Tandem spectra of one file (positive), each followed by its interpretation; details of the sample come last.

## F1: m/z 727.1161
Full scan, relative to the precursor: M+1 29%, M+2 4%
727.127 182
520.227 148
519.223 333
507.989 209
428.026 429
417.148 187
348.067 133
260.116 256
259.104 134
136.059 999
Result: Reads as multiply charged ion. This ion alone may not settle the call. Estimated probability 0.90. RT = 4.5 min Energy setting: 15.

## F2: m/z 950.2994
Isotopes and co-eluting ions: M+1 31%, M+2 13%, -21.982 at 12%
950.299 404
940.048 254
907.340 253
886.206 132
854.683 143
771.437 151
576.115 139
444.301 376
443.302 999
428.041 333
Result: Ion formula probably C33H59N7O17P3S+. This scan alone may not settle the call. Estimated probability 0.74. RT = 9.5 min Energy setting: 15.
Candidates for C33H58N7O17P3S [M+H]+, with the chance of each: dodecanoyl-CoA, CCCCCCCCCCCC(=O)SCCNC(=O)CCNC(=O)C(O)C(C)(C)COP(=O)(O)OP(=O)(O)OCC1OC(n2cnc3c(N)ncnc32)C(O)C1OP(=O)(O)O, p=0.24; 3-methylundecanoyl-CoA, CCCCCCCCC(C)CC(=O)SCCNC(=O)CCNC(=O)C(O)C(C)(C)COP(=O)(O)OP(=O)(O)OCC1OC(n2cnc3c(N)ncnc32)C(O)C1OP(=O)(O)O, p=0.07; none of these, p=0.69

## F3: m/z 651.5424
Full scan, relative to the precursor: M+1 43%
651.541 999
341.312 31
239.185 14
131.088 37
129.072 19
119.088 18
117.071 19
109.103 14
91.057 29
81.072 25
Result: Not annotated. RT = 13.0 min Energy setting: 15.

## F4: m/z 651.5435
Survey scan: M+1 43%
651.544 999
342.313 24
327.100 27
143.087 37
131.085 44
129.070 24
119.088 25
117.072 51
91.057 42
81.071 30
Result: Ion formula probably C42H76KO2+. This ion alone may not settle the call. RT = 12.2 min Energy setting: 15.

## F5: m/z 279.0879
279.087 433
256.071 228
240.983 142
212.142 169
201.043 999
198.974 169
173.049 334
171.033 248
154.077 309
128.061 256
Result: Mass differences fit C6H6 to 201.043. Ranked ion formulas (unconfirmed): C14H16ClN2O2+, score 0.22. RT = 1.7 min Energy setting: 15.

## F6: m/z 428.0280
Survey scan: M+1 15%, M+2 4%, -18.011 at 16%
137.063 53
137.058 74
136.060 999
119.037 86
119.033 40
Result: [M+H]+ of C10H14N5O10PS; a weak lead is Adenosine 5'-phosphosulfate, Nc1ncnc2c1ncn2C1OC(COP(=O)(O)OS(=O)(=O)O)C(O)C1O or something close to it. Estimated probability 0.51. RT = 4.1 min Energy setting: 15.
Candidates for C10H14N5O10PS [M+H]+, with the chance of each: Adenosine 5'-phosphosulfate, Nc1ncnc2c1ncn2C1OC(COP(=O)(O)OS(=O)(=O)O)C(O)C1O, p=0.18; none of these, p=0.82

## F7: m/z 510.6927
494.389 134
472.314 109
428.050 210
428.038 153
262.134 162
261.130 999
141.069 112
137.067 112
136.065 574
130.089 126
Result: Reads as multiply charged ion. This ion alone may not settle the call. Estimated probability 0.90. RT = 11.6 min Energy setting: 15.

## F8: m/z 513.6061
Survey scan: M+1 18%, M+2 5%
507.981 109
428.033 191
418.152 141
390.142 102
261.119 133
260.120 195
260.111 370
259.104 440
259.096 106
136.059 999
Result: Reads as multiply charged ion. This ion alone may not settle the call. Estimated probability 0.90. RT = 4.2 min Energy setting: 15.

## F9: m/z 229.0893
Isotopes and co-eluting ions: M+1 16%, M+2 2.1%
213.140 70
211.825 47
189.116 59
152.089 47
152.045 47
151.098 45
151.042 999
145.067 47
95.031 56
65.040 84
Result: Mass differences fit C6H6 to 151.042. RT = 11.1 min Energy setting: 15.

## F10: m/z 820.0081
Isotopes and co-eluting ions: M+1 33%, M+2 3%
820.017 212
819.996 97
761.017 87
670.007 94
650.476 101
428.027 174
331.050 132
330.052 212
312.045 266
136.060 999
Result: Reads as multiply charged ion. This ion alone may not settle the call. Estimated probability 0.90. RT = 5.7 min Energy setting: 15.

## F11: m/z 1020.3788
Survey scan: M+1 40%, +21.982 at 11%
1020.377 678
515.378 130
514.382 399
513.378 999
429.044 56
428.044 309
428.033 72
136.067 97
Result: [M+H]+ of C38H68N7O17P3S; a weak lead is 2-methylhexadecanoyl-CoA, CCCCCCCCCCCCCCC(C)C(=O)SCCNC(=O)CCNC(=O)C(O)C(C)(C)COP(=O)(O)OP(=O)(O)OCC1OC(n2cnc3c(N)ncnc32)C(O)C1OP(=O)(O)O or something close to it. Class: Fatty Acyls. Estimated probability 0.52. RT = 11.7 min Energy setting: 15.

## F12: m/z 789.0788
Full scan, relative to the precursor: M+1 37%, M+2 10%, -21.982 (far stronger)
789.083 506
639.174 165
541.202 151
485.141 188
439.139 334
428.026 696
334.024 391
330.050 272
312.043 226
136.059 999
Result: Reads as multiply charged ion. This ion alone may not settle the call. Estimated probability 0.90. RT = 4.2 min Energy setting: 15.

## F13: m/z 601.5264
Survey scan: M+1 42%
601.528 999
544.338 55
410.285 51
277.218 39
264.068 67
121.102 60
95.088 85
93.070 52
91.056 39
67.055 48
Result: No confident match or formula. RT = 12.8 min Energy setting: 15.

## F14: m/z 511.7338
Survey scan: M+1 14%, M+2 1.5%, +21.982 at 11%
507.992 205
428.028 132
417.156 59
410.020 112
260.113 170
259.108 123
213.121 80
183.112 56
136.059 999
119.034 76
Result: Reads as multiply charged ion. This ion alone may not settle the call. Estimated probability 0.90. RT = 4.1 min Energy setting: 15.

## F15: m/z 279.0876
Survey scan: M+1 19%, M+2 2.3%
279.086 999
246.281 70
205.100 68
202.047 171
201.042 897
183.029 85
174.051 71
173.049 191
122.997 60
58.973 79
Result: Likely iron adduct ion: FeC14H23S+. Estimated probability 0.65. RT = 3.8 min Energy setting: 15.

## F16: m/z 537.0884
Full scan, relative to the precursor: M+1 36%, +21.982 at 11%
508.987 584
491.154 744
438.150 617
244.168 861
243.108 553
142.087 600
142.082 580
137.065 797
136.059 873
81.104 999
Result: Reads as multiply charged ion. This ion alone may not settle the call. Estimated probability 0.90. RT = 1.6 min Energy setting: 15.

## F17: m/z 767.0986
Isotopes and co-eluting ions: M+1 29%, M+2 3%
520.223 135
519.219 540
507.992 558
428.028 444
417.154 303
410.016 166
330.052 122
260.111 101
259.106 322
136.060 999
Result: Reads as multiply charged ion. This ion alone may not settle the call. Estimated probability 0.90. RT = 4.1 min Energy setting: 15.

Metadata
MS platform: Waters SYNAPT G2-S
